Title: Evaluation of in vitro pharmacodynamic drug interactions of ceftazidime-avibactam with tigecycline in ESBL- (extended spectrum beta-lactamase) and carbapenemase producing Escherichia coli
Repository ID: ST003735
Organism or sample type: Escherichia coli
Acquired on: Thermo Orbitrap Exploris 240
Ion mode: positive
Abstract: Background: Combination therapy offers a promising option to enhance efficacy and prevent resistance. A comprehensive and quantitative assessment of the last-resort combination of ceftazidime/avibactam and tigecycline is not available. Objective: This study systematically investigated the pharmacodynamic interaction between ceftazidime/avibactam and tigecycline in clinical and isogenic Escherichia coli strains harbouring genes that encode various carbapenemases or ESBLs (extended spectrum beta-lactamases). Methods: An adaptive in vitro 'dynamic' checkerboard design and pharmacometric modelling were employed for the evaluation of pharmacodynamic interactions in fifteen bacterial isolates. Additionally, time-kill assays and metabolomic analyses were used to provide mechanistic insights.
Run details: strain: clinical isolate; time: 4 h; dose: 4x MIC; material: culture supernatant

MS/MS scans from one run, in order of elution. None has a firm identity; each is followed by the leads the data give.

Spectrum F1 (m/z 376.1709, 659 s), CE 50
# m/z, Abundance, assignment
70.0287, 19, C3H4NO+
84.0443, 34, C4H6NO+
84.0805, 62, C5H10N+
85.0842, 18, 
86.0962, 100, C5H12N+
102.0552, 15, C4H8NO2+
129.1020, 22, C6H13N2O+
130.0496, 33, C5H8NO3+
130.1052, 11, 
131.9434, 6, 
148.0605, 18, C5H10NO4+
148.0746, 6, C9H10NO+
217.0837, 11, 
228.0515, 9, 
229.1199, 7, 
263.0872, 23, C9H15N2O7+
319.3058, 7, 
Ion C15H26N3O8+, likely [M+H]+ of C15H25N3O8; structure open. (p = 0.99).
Structure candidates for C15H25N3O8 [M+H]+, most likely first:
- Leu-Asp-Glu, CC(C)CC(N)C(=O)NC(CC(=O)O)C(=O)NC(CCC(=O)O)C(=O)O: 13%
- Ile-Asp-Glu, CCC(C)C(N)C(=O)NC(CC(=O)O)C(=O)NC(CCC(=O)O)C(=O)O: 8%
- none of these: 79%

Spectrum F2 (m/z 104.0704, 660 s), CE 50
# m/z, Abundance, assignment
45.0335, 3, 
56.0494, 100, C3H6N+
57.0335, 5, C3H5O+
58.0652, 7, C3H8N+
61.0106, 45, 
74.0598, 6, C3H8NO+
77.0180, 3, 
84.0449, 4, 
86.0600, 5, C4H8NO+
87.0442, 10, C4H7O2+
104.0709, 8, precursor
Ion C4H10NO2+, likely [M+H]+ of C4H9NO2; structure open. (p = 0.86).
Structure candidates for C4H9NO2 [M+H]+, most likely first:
- (3-aminooxetan-3-yl)methanol, NC1(CO)COC1: 11%
- none of these: 89%

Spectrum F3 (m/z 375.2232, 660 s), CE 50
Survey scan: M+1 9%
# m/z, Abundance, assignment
60.0556, 2, 
70.0288, 6, C3H4NO+
70.0651, 7, C4H8N+
72.0808, 3, 
74.0238, 5, C2H4NO2+
84.0807, 100, C5H10N+
86.0964, 25, C5H12N+
129.1021, 75, C6H13N2O+
130.0863, 6, C6H12NO2+
147.1130, 10, C6H15N2O2+
173.1294, 5, 
175.1192, 7, C6H15N4O2+
198.1238, 6, C9H16N3O2+
209.0916, 3, 
226.1188, 8, C10H16N3O3+
244.1301, 3, 
255.9146, 2, 
260.1979, 4, 
262.1409, 2, 
Ion C16H31N4O6+, likely [M+H]+ of C16H30N4O6; structure open. (p = 0.97).
Structure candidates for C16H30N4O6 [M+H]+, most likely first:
- isoleucylaspartyllysine, CCC(C)C(N)C(=O)NC(CC(=O)O)C(=O)NC(CCCCN)C(=O)O: 24%
- leucylaspartyllysine, CC(C)CC(N)C(=O)NC(CC(=O)O)C(=O)NC(CCCCN)C(=O)O: 7%
- none of these: 69%

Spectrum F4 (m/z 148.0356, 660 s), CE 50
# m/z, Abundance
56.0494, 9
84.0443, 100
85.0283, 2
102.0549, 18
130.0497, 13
Small ions: 84.0443 C4H6NO+, 56.0494 C3H6N+. Possible markers: 84.0443 (glutamate or glutamine fragment). The spectrum may be mixed.

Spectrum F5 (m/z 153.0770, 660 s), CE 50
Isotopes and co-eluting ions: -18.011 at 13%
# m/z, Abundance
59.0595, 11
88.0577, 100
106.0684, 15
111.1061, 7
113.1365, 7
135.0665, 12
Neutral losses: H2O to 135.0665. Small ions: 135.0665 C6H7N4+.

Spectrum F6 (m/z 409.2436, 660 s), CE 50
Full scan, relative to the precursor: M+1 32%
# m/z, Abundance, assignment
55.0541, 2, 
56.0495, 2, 
72.0808, 3, 
84.0807, 100, C5H10N+
91.0540, 9, C7H7+
101.1075, 2, 
111.0916, 2, 
119.0493, 7, C8H7O+
129.1022, 74, C6H13N2O+
130.0865, 3, 
136.0757, 35, C8H10NO+
147.0441, 4, 
147.1133, 5, C6H15N2O2+
246.1818, 7, C11H24N3O3+
247.1436, 3, 
Tentatively Lys-Val-Tyr, CC(C)C(NC(=O)C(N)CCCCN)C(=O)NC(Cc1ccc(O)cc1)C(=O)O or a related isomer (C20H32N4O5, [M+H]+). (p = 0.66).
Structure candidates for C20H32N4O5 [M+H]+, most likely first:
- Lys-Val-Tyr, CC(C)C(NC(=O)C(N)CCCCN)C(=O)NC(Cc1ccc(O)cc1)C(=O)O: 66%
- none of these: 34%

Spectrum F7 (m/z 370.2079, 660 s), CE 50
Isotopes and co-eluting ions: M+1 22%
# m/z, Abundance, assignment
69.0697, 4, 
74.0599, 6, C3H8NO+
83.0603, 6, C4H7N2+
86.0964, 33, C5H12N+
93.0441, 4, C5H5N2+
95.0604, 8, C5H7N2+
110.0712, 100, C5H8N3+
142.1222, 2, 
156.0766, 78, C6H10N3O2+
167.0928, 3, 
239.1144, 11, C10H15N4O3+
257.1249, 12, C10H17N4O4+
Tentatively CCC(C)C(N)C(=O)NC(C(=O)NC(Cc1cnc[nH]1)C(=O)O)C(C)O or a related isomer (C16H27N5O5, [M+H]+). Likely class: Polypeptides. (p = 0.52).
Structure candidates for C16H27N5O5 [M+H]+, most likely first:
- CCC(C)C(N)C(=O)NC(C(=O)NC(Cc1cnc[nH]1)C(=O)O)C(C)O: 39%
- CC(C)CC(N)C(=O)NC(C(=O)NC(Cc1cnc[nH]1)C(=O)O)C(C)O: 3%
- none of these: 58%

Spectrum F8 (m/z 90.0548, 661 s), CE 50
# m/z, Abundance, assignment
44.0494, 100, C2H6N+
90.0550, 5, precursor
Ion C3H8NO2+, likely [M+H]+ of C3H7NO2; structure open. (p = 0.84).
Structure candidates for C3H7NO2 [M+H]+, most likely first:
- Sarcosine, CNCC(=O)O: 37%
- none of these: 63%

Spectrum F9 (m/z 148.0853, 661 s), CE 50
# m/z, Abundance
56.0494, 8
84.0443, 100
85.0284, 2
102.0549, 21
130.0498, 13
Small ions: 102.0549 C4H8NO2+, 56.0494 C3H6N+. The spectrum may be mixed.

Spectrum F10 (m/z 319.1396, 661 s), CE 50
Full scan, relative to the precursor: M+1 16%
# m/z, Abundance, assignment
83.0603, 14, C4H7N2+
93.0448, 9, C5H5N2+
110.0712, 100, C5H8N3+
156.0763, 2, 
273.1349, 2, 
Tentatively histidyltyrosine, NC(Cc1cnc[nH]1)C(=O)NC(Cc1ccc(O)cc1)C(=O)O or a related isomer (C15H18N4O4, [M+H]+). Likely class: Carboxylic acids and derivatives. (p = 0.52).
Structure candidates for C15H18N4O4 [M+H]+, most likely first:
- histidyltyrosine, NC(Cc1cnc[nH]1)C(=O)NC(Cc1ccc(O)cc1)C(=O)O: 34%
- none of these: 66%

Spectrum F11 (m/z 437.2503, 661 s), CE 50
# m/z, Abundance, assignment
60.0558, 20, 
70.0650, 100, C4H8N+
72.0809, 35, C4H10N+
112.0872, 20, C5H10N3+
136.0756, 51, C8H10NO+
194.1108, 12, 
203.9200, 13, 
211.1553, 23, C10H19N4O+
257.1610, 13, C11H21N4O3+
335.8382, 11, 
338.1823, 14, C15H24N5O4+
437.2529, 24, precursor
Ion C20H33N6O5+, likely [M+H]+ of C20H32N6O5; structure open. Likely class: Polypeptides. (p = 0.98).
Structure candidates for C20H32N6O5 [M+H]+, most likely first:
- Arg-Val-Tyr, CC(C)C(NC(=O)C(N)CCCN=C(N)N)C(=O)NC(Cc1ccc(O)cc1)C(=O)O: 17%
- none of these: 83%

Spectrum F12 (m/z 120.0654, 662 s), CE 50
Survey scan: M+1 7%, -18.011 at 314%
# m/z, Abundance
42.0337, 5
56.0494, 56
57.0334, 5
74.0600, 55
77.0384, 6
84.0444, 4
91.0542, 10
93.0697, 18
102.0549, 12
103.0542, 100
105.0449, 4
The ion is C4H10NO3+.

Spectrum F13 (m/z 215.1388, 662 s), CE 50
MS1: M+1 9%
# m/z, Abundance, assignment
70.0650, 100, C4H8N+
72.0807, 3, 
84.0807, 2, 
116.0710, 3, 
215.1389, 3, precursor
Likely H-Pro-Val-OH, CC(C)C(NC(=O)C1CCCN1)C(=O)O or a close isomer (C10H18N2O3, [M+H]+). Likely class: Carboxylic acids and derivatives. (p = 0.77).
Structure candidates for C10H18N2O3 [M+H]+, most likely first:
- H-Pro-Val-OH, CC(C)C(NC(=O)C1CCCN1)C(=O)O: 77%
- none of these: 23%

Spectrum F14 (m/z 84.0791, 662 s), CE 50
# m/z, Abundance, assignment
41.0385, 28, C3H5+
56.0494, 100, C3H6N+
84.0807, 37, precursor
Ion C5H10N+, likely [M+H]+ of C5H9N; structure open. (p = 0.84) The spectrum may be mixed.
Structure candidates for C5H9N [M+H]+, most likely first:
- Pentanenitrile, CCCCC#N: 10%
- 2-ethyl-3-methyl-2H-azirine, CCC1N=C1C: 5%
- 2-Methylbutyronitrile, CCC(C)C#N: 5%
- none of these: 80%

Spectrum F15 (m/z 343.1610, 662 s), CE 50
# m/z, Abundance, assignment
70.0651, 100, C4H8N+
72.0808, 9, C4H10N+
84.0807, 48, C5H10N+
86.0600, 4, C4H8NO+
101.1077, 2, 
110.0717, 3, 
116.0709, 7, C5H10NO2+
127.0865, 25, C6H11N2O+
129.1022, 42, C6H13N2O+
130.0857, 4, 
147.1125, 5, C6H15N2O2+
153.0668, 2, 
155.0818, 7, C7H11N2O2+
169.1337, 8, C9H17N2O+
183.1499, 2, 
210.1607, 2, 
246.1819, 2, 
Ion C14H23N4O6+, likely [M+H]+ of C14H22N4O6; structure open. (p = 0.89) The spectrum may be mixed.
Structure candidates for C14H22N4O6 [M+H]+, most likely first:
- NCC(=O)N1CCCC1C(=O)NCC(=O)N1CC(O)CC1C(=O)O: 10%
- NCC(=O)N1CCCC1C(=O)N1CC(O)CC1C(=O)NCC(=O)O (in silico): 7%
- none of these: 83%

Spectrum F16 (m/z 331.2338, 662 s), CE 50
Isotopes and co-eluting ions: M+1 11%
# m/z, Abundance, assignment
56.0494, 3, 
84.0807, 100, C5H10N+
86.0964, 11, C5H12N+
101.1076, 4, C5H13N2+
129.1022, 27, C6H13N2O+
130.0863, 2, 
157.1335, 2, 
Tentatively Lys-Ala-Leu, CC(C)CC(NC(=O)C(C)NC(=O)C(N)CCCCN)C(=O)O or a related isomer (C15H30N4O4, [M+H]+). Likely class: Polypeptides. (p = 0.52).
Structure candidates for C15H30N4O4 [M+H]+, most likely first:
- Lys-Ala-Ile, CCC(C)C(NC(=O)C(C)NC(=O)C(N)CCCCN)C(=O)O: 30%
- Lys-Ala-Leu, CC(C)CC(NC(=O)C(C)NC(=O)C(N)CCCCN)C(=O)O: 12%
- Lys-Ile-Ala, CCC(C)C(NC(=O)C(N)CCCCN)C(=O)NC(C)C(=O)O: 5%
- none of these: 53%

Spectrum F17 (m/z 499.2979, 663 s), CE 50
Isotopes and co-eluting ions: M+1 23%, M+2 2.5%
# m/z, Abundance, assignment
55.0541, 11, C4H7+
60.0559, 13, 
70.0650, 60, C4H8N+
72.0807, 100, C4H10N+
84.0446, 16, C4H6NO+
86.0966, 25, C5H12N+
91.1059, 8, 
112.0873, 12, C5H10N3+
115.0872, 9, C5H11N2O+
116.0707, 14, C5H10NO2+
158.0926, 11, C6H12N3O2+
175.1192, 22, C6H15N4O2+
183.1131, 11, C9H15N2O2+
201.1240, 25, C9H17N2O3+
257.1617, 10, 
The ion is C21H39N8O6+. Likely class: Polypeptides. A better scan would help confirm this. (p = 0.96)

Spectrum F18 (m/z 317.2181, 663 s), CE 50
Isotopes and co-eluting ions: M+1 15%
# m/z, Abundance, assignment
70.0651, 10, C4H8N+
79.0417, 4, 
84.0806, 100, C5H10N+
86.0964, 45, C5H12N+
101.1084, 4, 
105.1139, 4, 
129.1024, 24, C6H13N2O+
130.0860, 21, C6H12NO2+
143.1180, 16, C7H15N2O+
147.1130, 9, C6H15N2O2+
Tentatively glycylisoleucyllysine, CCC(C)C(NC(=O)CN)C(=O)NC(CCCCN)C(=O)O or a related isomer (C14H28N4O4, [M+H]+). Likely class: Polypeptides. (p = 0.52).
Structure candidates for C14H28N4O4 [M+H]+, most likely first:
- glycylisoleucyllysine, CCC(C)C(NC(=O)CN)C(=O)NC(CCCCN)C(=O)O: 9%
- glycylleucyllysine, CC(C)CC(NC(=O)CN)C(=O)NC(CCCCN)C(=O)O: 4%
- none of these: 87%

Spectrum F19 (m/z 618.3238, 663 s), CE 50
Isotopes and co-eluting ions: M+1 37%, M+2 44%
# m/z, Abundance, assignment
68.0493, 6, C4H6N+
70.0650, 100, C4H8N+
84.0806, 39, C5H10N+
86.0599, 65, C4H8NO+
86.0968, 5, C5H12N+
120.0805, 63, C8H10N+
127.0864, 19, C6H11N2O+
129.1019, 19, C6H13N2O+
130.0863, 12, C6H12NO2+
143.0816, 14, C6H11N2O2+
147.1121, 22, C6H15N2O2+
155.0811, 8, C7H11N2O2+
171.0772, 15, C7H11N2O3+
177.1023, 17, C10H13N2O+
226.1556, 14, C11H20N3O2+
244.1654, 42, C11H22N3O3+
301.1869, 18, C13H25N4O4+
414.2353, 60, C18H32N5O6+
416.8413, 4, 
521.3138, 4, 
618.3236, 8, precursor
Likely NCCCCC(NC(=O)C1CCCN1C(=O)CNC(=O)C1CC(O)CN1C(=O)C(Cc1ccccc1)NC(=O)CN)C(=O)O or a close isomer (C29H43N7O8, [M+H]+). Likely class: Carboxylic acids and derivatives. (p = 0.75).
Structure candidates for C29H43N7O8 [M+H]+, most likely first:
- NCCCCC(NC(=O)C1CCCN1C(=O)CNC(=O)C1CC(O)CN1C(=O)C(Cc1ccccc1)NC(=O)CN)C(=O)O: 75%
- none of these: 25%

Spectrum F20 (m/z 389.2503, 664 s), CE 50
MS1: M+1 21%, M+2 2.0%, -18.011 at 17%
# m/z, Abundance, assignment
56.0495, 10, C3H6N+
60.0555, 13, 
70.0650, 100, C4H8N+
71.0491, 6, C4H7O+
74.0600, 45, C3H8NO+
84.0443, 9, C4H6NO+
84.0807, 23, C5H10N+
86.0963, 29, C5H12N+
95.0603, 12, C5H7N2+
112.0867, 21, C5H10N3+
113.0711, 5, C5H9N2O+
115.0863, 16, C5H11N2O+
116.0704, 7, C5H10NO2+
119.0816, 5, C4H11N2O2+
129.1024, 7, C6H13N2O+
158.0931, 10, C6H12N3O2+
175.1189, 21, C6H15N4O2+
232.1401, 12, C8H18N5O3+
241.1299, 16, C10H17N4O3+
271.1761, 10, C12H23N4O3+
276.1664, 73, C10H22N5O4+
389.2507, 27, precursor
Tentatively threonylisoleucylarginine, CCC(C)C(NC(=O)C(N)C(C)O)C(=O)NC(CCCN=C(N)N)C(=O)O or a related isomer (C16H32N6O5, [M+H]+). Likely class: Polypeptides. (p = 0.51)

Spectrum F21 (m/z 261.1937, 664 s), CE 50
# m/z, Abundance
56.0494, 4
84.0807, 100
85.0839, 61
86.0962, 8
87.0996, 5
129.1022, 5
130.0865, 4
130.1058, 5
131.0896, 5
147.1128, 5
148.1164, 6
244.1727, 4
Small ions: 129.1022 C6H13N2O+, 86.0962 C5H12N+, 84.0807 C5H10N+. Possible markers: 84.0807 (lysine or pipecolate immonium). The spectrum may be mixed.

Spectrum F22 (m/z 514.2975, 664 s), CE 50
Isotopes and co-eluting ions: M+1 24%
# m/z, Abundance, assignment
70.0650, 100, C4H8N+
71.0683, 6, 
72.0806, 12, C4H10N+
84.0444, 12, C4H6NO+
84.0809, 25, C5H10N+
86.0964, 17, C5H12N+
110.0965, 8, C7H12N+
129.1020, 7, C6H13N2O+
130.0862, 11, C6H12NO2+
147.1129, 7, C6H15N2O2+
173.1292, 14, C8H17N2O2+
183.1492, 13, C10H19N2O+
232.1973, 6, 
386.2585, 9, 
Ion C22H40N7O7+, likely [M+H]+ of C22H39N7O7; structure open. Likely class: Polypeptides. A better scan would help confirm this. (p = 0.93)
